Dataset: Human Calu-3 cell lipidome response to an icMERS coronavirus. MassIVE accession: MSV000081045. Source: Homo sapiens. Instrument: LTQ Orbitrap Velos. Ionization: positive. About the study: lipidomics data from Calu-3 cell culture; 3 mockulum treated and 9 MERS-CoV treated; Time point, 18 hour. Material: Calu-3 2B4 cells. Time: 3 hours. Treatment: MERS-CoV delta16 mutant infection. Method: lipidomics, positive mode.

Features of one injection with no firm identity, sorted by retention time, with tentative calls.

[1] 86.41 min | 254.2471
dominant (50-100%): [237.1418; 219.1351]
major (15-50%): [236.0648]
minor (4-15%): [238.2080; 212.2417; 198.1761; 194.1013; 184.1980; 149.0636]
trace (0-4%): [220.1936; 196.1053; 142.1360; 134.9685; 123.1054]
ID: Composition C16H32NO+; not identified further. This scan alone may not settle the call. Some main peaks are unassigned, so the spectrum may be mixed.

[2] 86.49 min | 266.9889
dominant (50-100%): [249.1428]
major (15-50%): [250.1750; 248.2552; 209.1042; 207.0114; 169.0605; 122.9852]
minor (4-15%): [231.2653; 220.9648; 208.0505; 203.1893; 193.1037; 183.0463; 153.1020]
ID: Reads as inorganic or metal-containing ion. This scan alone may not settle the call. Estimated probability 0.78.

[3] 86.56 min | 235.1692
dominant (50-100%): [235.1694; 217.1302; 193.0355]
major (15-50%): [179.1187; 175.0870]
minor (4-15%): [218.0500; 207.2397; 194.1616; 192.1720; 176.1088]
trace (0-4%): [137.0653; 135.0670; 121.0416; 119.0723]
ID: Ion formula probably C15H23O2+. This scan alone may not settle the call. Some main peaks are unassigned, so the spectrum may be mixed.

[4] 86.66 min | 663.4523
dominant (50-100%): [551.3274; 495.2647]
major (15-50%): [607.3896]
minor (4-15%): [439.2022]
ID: [M+H]+ of C42H63O4P; best candidate, uncertain: Tris(2,4-di-tert-butylphenyl)phosphate, CC(C)(C)c1ccc(OP(=O)(Oc2ccc(C(C)(C)C)cc2C(C)(C)C)Oc2ccc(C(C)(C)C)cc2C(C)(C)C)c(C(C)(C)C)c1. Class: Organic phosphoric acids and derivatives. Estimated probability 0.54.
Candidates for C42H63O4P [M+H]+, with the chance of each: Tris(2,4-di-tert-butylphenyl)phosphate, CC(C)(C)c1ccc(OP(=O)(Oc2ccc(C(C)(C)C)cc2C(C)(C)C)Oc2ccc(C(C)(C)C)cc2C(C)(C)C)c(C(C)(C)C)c1: 0.54 | tris(3,5-ditert-butylphenyl) phosphate, CC(C)(C)c1cc(OP(=O)(Oc2cc(C(C)(C)C)cc(C(C)(C)C)c2)Oc2cc(C(C)(C)C)cc(C(C)(C)C)c2)cc(C(C)(C)C)c1: 0.04 | none of these: 0.42
Assigned peaks: 439.2022 C26H32O4P+ | 495.2647 C30H40O4P+ | 551.3274 C34H48O4P+ | 607.3896 C38H56O4P+ loss of C4H8

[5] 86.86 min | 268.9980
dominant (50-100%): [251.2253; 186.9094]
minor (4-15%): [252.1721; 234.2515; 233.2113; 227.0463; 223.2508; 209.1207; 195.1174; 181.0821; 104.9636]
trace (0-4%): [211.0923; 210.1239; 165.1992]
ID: Likely salt cluster ion: C6H9O6Na4+. This scan alone may not settle the call. Estimated probability 0.95.

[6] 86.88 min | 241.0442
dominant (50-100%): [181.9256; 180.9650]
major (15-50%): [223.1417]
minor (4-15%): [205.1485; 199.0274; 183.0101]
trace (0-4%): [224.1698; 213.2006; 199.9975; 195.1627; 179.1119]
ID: Reads as inorganic or metal-containing ion. Estimated probability 0.80.

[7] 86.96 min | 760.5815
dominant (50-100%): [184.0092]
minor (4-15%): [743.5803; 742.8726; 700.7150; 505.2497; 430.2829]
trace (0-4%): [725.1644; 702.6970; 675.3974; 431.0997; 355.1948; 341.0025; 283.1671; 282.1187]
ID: Ion formula probably C42H83NO8P+.

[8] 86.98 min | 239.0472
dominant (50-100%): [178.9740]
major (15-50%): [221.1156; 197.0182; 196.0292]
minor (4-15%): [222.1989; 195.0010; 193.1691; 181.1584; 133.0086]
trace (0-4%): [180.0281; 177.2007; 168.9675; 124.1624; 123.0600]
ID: Reads as inorganic or metal-containing ion. This scan alone may not settle the call. Estimated probability 0.78.

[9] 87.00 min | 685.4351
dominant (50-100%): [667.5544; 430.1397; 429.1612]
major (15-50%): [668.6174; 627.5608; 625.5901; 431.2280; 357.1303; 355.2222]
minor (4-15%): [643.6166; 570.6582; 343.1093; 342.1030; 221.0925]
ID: Composition C42H63NaO4P+; not identified further. Another ion of the same compound would help confirm this.

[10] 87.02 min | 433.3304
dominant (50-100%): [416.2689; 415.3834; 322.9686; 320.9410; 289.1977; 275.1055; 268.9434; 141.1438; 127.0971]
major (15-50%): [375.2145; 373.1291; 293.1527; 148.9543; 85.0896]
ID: Ion formula probably C27H45O4+. This scan alone may not settle the call. Some main peaks are unassigned, so the spectrum may be mixed.

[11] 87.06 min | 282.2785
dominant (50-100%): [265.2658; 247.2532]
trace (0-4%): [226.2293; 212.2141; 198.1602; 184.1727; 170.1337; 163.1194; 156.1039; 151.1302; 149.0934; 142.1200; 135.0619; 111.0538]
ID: Ion formula probably C18H36NO+. Some main peaks are unassigned, so the spectrum may be mixed.

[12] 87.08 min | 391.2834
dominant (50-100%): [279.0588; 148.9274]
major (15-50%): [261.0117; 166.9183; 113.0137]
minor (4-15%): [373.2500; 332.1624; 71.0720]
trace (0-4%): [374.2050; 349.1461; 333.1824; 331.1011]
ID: Ion formula probably C24H39O4+. This scan alone may not settle the call. Some main peaks are unassigned, so the spectrum may be mixed.

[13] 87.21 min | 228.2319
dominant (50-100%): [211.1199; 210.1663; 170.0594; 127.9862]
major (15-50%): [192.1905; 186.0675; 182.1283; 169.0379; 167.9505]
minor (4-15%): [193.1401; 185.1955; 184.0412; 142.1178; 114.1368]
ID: Ion formula probably C14H30NO+. This scan alone may not settle the call.

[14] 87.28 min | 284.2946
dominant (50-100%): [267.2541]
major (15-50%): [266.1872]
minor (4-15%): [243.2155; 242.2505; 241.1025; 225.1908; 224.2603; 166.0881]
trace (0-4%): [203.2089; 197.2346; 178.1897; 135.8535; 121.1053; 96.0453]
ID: Ion formula probably C18H38NO+.

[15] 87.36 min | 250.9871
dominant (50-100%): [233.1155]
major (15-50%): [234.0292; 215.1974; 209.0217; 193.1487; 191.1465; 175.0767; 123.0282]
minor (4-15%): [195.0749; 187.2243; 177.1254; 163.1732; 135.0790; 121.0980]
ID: Reads as inorganic or metal-containing ion. This scan alone may not settle the call. Estimated probability 0.78.
